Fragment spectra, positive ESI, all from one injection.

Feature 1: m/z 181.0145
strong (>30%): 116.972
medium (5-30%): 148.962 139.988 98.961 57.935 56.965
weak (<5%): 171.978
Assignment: Likely inorganic or metal-containing ion. Estimated probability 0.80. Elutes at 6.0 min.

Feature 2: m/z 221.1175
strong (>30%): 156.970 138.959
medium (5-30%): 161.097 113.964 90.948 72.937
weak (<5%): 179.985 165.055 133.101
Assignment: Likely formula C13H16O3 ([M+H]+, ion C13H17O3+). Some main peaks are unassigned, so the spectrum may be mixed. Elutes at 6.0 min.

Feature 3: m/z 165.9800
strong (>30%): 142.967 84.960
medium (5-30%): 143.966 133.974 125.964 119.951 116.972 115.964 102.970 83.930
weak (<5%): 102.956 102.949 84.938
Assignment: Likely inorganic or metal-containing ion. Estimated probability 0.80. Elutes at 6.1 min.

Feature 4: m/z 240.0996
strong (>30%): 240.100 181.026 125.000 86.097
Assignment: [M]+ of C8H19NO5P; a weak lead is C[N+](C)(C)CCOP(=O)(O)OCCC=O or something close to it. Class: Organic phosphoric acids and derivatives. Estimated probability 0.50. Elutes at 6.1 min.
Structure candidates, most likely first: Glycero-3-phosphocholine, C[N+](C)(C)CCOP(=O)([O-])OCC(O)CO as [M+H-H2O]+ (30%); C[N+](C)(C)CCOP(=O)(O)OCCC=O as [M]+ (21%); C[N+](C)(C)CCOP(=O)([O-])OCC1CO1 as [M+H]+ (6%); 2-oxopropyl 2-(trimethylazaniumyl)ethyl phosphate, CC(=O)COP(=O)([O-])OCC[N+](C)(C)C as [M]+ (6%); none of these (37%)
Fragment ions: 86.097 = C5H12N+ (loss of C3H7O5P); 125.000 = C2H6O4P+ (loss of C6H13NO); 181.026 = C5H10O5P+ (loss of C3H9N); 240.100 = C8H19NO5P+ (precursor)

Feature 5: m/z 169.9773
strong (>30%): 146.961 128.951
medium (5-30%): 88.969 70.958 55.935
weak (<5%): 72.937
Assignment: Likely inorganic or metal-containing ion. Estimated probability 0.80. Elutes at 6.1 min.

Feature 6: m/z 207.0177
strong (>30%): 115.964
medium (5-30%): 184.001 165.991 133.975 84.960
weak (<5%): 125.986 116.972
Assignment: Likely inorganic or metal-containing ion. A better scan would help confirm this. Estimated probability 0.78. Elutes at 6.1 min.

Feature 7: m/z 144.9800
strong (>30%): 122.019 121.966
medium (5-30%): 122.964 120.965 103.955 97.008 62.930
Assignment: Likely inorganic or metal-containing ion. Estimated probability 0.80. Elutes at 6.1 min.

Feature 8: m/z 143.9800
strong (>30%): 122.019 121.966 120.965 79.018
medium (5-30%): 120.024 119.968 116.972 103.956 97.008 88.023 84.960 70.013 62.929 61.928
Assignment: Likely inorganic or metal-containing ion. Estimated probability 0.80. Elutes at 6.2 min.

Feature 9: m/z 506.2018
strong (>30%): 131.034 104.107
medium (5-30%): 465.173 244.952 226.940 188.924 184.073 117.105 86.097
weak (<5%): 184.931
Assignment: Best ion formula, uncertain: C25H32NO10+. This ion alone may not settle the call. Estimated probability 0.74. Elutes at 6.2 min.
Fragment ions: 131.034 = C5H7O4+; 184.073 = C9H12O4+•

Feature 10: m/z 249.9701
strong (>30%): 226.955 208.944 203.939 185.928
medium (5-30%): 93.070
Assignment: Likely inorganic or metal-containing ion. Estimated probability 0.80. Elutes at 6.2 min.

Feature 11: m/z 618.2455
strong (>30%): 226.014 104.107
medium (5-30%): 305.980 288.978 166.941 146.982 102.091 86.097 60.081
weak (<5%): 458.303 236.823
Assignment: No annotation. Elutes at 6.2 min.

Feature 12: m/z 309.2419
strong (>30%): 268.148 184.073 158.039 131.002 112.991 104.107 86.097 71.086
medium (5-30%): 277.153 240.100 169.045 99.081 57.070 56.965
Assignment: Unknown. Elutes at 6.2 min.

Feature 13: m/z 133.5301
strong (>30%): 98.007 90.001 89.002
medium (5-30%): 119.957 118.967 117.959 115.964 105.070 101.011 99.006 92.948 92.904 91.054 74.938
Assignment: Unassigned. Elutes at 6.2 min.

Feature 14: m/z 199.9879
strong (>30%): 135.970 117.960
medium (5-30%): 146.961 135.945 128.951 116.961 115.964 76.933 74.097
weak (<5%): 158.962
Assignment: Likely inorganic or metal-containing ion. Estimated probability 0.80. Elutes at 6.3 min.

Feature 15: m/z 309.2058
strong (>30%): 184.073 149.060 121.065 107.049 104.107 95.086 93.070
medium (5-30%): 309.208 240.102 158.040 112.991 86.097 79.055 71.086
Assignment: Unknown. Elutes at 6.3 min.

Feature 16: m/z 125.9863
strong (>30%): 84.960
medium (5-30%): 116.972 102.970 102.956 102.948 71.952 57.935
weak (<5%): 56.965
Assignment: Likely inorganic or metal-containing ion. Estimated probability 0.80. Elutes at 6.3 min.

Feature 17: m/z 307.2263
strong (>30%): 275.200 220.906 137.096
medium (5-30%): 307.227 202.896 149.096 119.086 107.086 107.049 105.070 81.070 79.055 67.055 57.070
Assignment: Best ion formula, uncertain: C19H31O3+. A better scan would help confirm this. Estimated probability 0.71. Elutes at 6.3 min.
Fragment ions: 57.070 = C4H9+; 67.055 = C5H7+; 79.055 = C6H7+; 81.070 = C6H9+; 105.070 = C8H9+; 107.049 = C7H7O+; 107.086 = C8H11+; 119.086 = C9H11+ (loss of C10H20O3); 137.096 = C9H13O+ (loss of C10H18O2); 149.096 = C10H13O+ (loss of C9H18O2); 275.200 = C18H27O2+ (loss of CH4O); 307.227 = C19H31O3+ (precursor)

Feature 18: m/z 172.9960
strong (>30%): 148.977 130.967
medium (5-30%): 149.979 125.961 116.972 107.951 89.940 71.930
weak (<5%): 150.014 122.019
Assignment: Likely inorganic or metal-containing ion. Estimated probability 0.80. Elutes at 6.3 min.

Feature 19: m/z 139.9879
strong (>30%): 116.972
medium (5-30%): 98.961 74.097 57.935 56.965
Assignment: Likely inorganic or metal-containing ion. Estimated probability 0.80. Elutes at 6.3 min.

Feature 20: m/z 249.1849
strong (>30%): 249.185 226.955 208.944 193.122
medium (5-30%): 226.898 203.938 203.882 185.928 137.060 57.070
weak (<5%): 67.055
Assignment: [M+H]+ of C16H24O2, probably 3',5'-Bis(tert-butyl)-4'-hydroxyacetophenone, CC(=O)c1cc(C(C)(C)C)c(O)c(C(C)(C)C)c1. Elutes at 6.3 min.

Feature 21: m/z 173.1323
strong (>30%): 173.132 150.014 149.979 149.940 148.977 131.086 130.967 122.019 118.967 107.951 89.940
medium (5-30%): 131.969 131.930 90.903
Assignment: Best ion formula, uncertain: C13H17+. A better scan would help confirm this. Some main peaks are unassigned, so the spectrum may be mixed. Elutes at 6.3 min.

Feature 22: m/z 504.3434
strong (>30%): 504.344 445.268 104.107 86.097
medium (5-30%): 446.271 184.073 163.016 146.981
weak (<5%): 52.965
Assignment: A weak lead: LPC O-16:0, C24H52NO6P, [M+Na]+. Estimated probability 0.64. Elutes at 6.4 min.
Fragment ions: 86.097 = C5H12N+; 104.107 = C5H14NO+; 146.981 = C2H5NaO4P+; 445.268 = C21H43NaO6P+ (loss of C3H9N); 504.344 = C24H52NNaO6P+ (precursor)

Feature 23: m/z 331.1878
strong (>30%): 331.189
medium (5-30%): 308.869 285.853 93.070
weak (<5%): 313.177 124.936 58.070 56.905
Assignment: Best ion formula, uncertain: C18H28NaO4+. A better scan would help confirm this. Elutes at 6.4 min.

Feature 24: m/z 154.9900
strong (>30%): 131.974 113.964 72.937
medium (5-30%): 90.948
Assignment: Likely inorganic or metal-containing ion. Estimated probability 0.80. Elutes at 6.4 min.

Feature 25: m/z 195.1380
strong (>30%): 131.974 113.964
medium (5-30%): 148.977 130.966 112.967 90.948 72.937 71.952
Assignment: Likely formula C12H18O2 ([M+H]+, ion C12H19O2+). Some main peaks are unassigned, so the spectrum may be mixed. Elutes at 6.4 min.

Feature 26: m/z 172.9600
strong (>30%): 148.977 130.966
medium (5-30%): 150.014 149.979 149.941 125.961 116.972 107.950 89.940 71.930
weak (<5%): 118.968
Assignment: Likely inorganic or metal-containing ion. Estimated probability 0.80. Elutes at 6.5 min.

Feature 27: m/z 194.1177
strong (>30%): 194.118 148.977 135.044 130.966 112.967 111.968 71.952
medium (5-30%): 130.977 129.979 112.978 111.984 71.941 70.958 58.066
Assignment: The ion is C11H16NO2+. Some main peaks are unassigned, so the spectrum may be mixed. Elutes at 6.5 min.

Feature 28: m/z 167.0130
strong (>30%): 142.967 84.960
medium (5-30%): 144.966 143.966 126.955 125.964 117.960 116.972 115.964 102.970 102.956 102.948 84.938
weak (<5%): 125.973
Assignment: Likely inorganic or metal-containing ion. Estimated probability 0.80. Elutes at 6.5 min.

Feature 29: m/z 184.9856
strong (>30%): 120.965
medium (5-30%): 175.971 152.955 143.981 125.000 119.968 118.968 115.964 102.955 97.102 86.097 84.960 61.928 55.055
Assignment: Likely inorganic or metal-containing ion. Estimated probability 0.80. Elutes at 6.5 min.

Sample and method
Organism or sample type: Mus musculus
Acquired on: Q Exactive
Sex: female
Method: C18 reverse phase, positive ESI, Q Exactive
Extract: methanol-water (1:1)
Project: ABX 3D Mouse Plates 17-21
